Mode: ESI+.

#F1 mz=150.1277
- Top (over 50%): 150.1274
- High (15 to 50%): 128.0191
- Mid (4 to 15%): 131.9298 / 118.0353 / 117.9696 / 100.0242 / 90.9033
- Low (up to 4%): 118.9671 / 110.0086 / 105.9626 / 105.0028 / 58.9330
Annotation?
Best ion formula, uncertain: C10H16N+. Elutes at 0.3 min.

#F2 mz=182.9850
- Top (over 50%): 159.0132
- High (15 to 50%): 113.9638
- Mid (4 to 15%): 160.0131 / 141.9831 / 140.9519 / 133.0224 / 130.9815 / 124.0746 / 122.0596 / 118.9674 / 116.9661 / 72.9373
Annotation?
Likely inorganic or metal-containing ion. (p = 0.80). Elutes at 0.3 min.

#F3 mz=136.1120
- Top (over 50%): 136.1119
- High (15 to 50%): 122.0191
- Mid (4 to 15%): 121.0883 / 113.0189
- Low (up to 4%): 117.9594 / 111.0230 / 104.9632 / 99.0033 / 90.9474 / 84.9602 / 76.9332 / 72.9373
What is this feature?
Ion formula C9H14N+; adduct and structure open. Elutes at 0.3 min.

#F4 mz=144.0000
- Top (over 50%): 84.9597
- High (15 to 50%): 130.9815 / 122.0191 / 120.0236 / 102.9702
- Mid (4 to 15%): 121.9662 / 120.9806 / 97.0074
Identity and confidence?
Likely inorganic or metal-containing ion. (p = 0.80). Elutes at 0.4 min.

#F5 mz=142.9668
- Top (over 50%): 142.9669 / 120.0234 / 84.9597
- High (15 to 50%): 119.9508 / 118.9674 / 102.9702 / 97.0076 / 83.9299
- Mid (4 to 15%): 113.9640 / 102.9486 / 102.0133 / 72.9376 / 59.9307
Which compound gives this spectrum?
Likely inorganic or metal-containing ion. (p = 0.80). Elutes at 0.4 min.

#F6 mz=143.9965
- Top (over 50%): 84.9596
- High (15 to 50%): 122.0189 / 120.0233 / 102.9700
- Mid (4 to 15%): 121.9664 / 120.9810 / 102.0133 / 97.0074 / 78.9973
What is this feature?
Likely inorganic or metal-containing ion. This scan alone may not settle the call. (p = 0.78). Elutes at 0.5 min.

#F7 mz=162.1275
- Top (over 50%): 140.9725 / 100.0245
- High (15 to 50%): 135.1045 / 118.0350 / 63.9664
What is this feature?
Best ion formula, uncertain: C11H16N+. Much of the strong signal is not assigned to this ion. Elutes at 0.5 min.

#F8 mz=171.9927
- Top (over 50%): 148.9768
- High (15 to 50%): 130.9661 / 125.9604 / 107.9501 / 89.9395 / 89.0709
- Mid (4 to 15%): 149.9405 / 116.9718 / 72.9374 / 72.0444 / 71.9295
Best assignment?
Likely inorganic or metal-containing ion. (p = 0.80). Elutes at 0.6 min.

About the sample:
Sample origin: Rattus
Mass spectrometer: Q Exactive
Preparation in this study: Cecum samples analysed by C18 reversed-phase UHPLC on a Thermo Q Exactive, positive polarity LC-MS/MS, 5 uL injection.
Material: standard mix
Run type: standard
Method: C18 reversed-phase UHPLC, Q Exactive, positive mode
Title: SEED - Rat Cecum
